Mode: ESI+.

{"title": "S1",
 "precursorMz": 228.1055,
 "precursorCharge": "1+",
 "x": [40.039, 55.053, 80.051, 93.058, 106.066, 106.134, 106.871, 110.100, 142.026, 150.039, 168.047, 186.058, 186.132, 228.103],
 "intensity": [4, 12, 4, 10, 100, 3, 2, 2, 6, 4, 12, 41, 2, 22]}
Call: Tentative composition C11H18NO2S+. The call may need more than this one scan. tR 12.5 min.

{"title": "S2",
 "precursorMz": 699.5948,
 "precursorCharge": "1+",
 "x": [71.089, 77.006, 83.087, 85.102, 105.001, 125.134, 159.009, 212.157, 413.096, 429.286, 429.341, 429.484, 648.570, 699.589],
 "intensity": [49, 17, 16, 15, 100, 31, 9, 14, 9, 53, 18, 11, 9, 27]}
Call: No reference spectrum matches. Formula: undetermined. tR 12.5 min.

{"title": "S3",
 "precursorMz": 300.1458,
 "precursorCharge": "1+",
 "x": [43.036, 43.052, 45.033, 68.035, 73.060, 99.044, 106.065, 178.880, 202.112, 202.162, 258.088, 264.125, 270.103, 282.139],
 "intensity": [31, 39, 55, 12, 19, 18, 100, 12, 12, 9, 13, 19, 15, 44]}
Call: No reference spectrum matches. Formula: undetermined. tR 12.5 min.

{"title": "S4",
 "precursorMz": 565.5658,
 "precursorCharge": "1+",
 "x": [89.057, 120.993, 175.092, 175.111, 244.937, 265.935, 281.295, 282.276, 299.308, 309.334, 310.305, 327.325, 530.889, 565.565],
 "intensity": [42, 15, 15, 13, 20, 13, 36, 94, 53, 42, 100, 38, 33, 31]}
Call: Tentative composition C36H73N2O2+. Some main peaks are unassigned, so the spectrum may be mixed. tR 12.5 min.

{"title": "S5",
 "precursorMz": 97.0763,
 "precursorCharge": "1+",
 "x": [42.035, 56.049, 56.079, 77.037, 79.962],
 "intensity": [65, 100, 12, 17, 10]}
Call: Composition C5H9N2+; not identified further. This scan alone may not settle the call. tR 12.5 min.

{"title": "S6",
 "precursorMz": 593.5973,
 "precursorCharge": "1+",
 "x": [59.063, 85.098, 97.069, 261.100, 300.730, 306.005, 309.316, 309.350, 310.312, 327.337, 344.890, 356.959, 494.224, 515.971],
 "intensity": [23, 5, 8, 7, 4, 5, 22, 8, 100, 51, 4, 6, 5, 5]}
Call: Likely formula C38H76N2O2 ([M+H]+, ion C38H77N2O2+). tR 12.6 min.

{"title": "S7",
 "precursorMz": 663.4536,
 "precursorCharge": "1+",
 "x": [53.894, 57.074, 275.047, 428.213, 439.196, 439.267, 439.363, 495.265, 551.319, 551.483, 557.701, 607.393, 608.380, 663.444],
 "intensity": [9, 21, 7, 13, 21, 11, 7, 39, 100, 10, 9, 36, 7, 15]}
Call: Composition C42H64O4P+; not identified further. Some main peaks are unassigned, so the spectrum may be mixed. tR 12.6 min.

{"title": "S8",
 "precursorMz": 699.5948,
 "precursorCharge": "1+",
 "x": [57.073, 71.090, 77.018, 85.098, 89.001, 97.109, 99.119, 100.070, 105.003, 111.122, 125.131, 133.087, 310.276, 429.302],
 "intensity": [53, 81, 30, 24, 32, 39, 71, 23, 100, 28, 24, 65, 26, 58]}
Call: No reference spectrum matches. Formula: undetermined. tR 12.6 min.

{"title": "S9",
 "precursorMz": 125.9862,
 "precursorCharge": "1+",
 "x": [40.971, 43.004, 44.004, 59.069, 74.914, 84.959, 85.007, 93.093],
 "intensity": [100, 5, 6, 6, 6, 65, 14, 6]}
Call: Reads as inorganic or metal-containing ion. tR 12.8 min.

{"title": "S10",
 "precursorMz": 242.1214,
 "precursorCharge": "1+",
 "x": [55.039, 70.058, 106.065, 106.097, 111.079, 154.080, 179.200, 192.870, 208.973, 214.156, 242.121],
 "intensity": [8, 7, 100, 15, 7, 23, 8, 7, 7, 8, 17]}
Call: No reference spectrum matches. Tentative formulas, best first: C12H20NO2S+, score 0.57. If right, neutral C12H19NO2S, [M+H]+. Assuming C12H20NO2S+: fragments: 111.079 C7H11O+, 106.065 C7H8N+. tR 12.9 min.

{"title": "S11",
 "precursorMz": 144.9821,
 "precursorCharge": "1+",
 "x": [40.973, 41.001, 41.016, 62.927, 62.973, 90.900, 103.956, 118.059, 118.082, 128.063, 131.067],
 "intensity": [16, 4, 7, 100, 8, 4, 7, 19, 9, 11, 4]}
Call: Reads as inorganic or metal-containing ion. This scan alone may not settle the call. tR 13.0 min.

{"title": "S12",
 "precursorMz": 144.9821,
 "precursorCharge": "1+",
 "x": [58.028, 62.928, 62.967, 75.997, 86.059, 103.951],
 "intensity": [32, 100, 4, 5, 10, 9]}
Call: Reads as inorganic or metal-containing ion. This scan alone may not settle the call. tR 13.1 min.

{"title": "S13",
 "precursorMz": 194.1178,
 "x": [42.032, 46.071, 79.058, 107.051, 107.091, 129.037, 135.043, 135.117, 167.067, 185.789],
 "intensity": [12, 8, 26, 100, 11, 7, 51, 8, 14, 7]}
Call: Composition C11H16NO2+; not identified further. This scan alone may not settle the call. Some main peaks are unassigned, so the spectrum may be mixed. tR 13.2 min.

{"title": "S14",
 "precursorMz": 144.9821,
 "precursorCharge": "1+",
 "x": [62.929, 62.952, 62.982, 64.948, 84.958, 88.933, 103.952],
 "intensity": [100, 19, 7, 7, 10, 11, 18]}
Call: Reads as inorganic or metal-containing ion. This scan alone may not settle the call. tR 13.2 min.

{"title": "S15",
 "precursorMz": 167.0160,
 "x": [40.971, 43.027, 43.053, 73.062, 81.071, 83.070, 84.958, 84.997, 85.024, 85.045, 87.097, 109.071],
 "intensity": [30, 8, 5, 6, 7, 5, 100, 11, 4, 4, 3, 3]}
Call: Reads as inorganic or metal-containing ion. tR 13.3 min.

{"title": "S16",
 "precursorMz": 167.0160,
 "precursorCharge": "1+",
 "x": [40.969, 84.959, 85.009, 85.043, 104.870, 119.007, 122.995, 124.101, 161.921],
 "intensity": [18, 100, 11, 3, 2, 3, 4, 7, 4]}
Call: Reads as inorganic or metal-containing ion. This scan alone may not settle the call. tR 13.4 min.

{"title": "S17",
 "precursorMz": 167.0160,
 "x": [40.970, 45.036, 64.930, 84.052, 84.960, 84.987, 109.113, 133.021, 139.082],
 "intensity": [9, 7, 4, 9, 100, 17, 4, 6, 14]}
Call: Reads as inorganic or metal-containing ion. This scan alone may not settle the call. tR 13.5 min.

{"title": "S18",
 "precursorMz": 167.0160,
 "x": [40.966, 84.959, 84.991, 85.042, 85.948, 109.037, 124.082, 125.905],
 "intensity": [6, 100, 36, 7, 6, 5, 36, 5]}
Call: Reads as inorganic or metal-containing ion. This scan alone may not settle the call. tR 13.5 min.

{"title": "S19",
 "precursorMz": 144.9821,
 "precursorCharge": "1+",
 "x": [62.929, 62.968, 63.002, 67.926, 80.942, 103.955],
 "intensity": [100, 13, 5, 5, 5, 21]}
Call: Reads as inorganic or metal-containing ion. tR 13.7 min.

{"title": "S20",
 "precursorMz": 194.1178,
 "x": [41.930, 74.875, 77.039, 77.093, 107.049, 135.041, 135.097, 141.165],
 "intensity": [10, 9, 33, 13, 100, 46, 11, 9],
 "ann": ["", "", "C6H5+", "", "C7H7O+ (C4H9NO lost)", "", "", ""]}
Call: Composition C11H16NO2+; not identified further. This scan alone may not settle the call. tR 13.8 min.

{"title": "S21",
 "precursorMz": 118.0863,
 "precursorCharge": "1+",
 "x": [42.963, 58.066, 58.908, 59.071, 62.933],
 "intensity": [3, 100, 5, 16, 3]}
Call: Composition C5H12NO2+; not identified further. tR 13.9 min.

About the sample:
Preparation in this study: Urine frozen at -80 C; analysed by Q-TOF LC-MS/MS in positive mode; pooled group samples injected at two volumes.
Method: Q-TOF LC-MS/MS positive mode
Run type: pooled QC
Dataset: Metabolomics Workbench ST000329 - GNPS - Minimal change disease and focal segmental sclerosis in urine
Tags: Metabolomics Workbench, ST000329, Metabolomics
MassIVE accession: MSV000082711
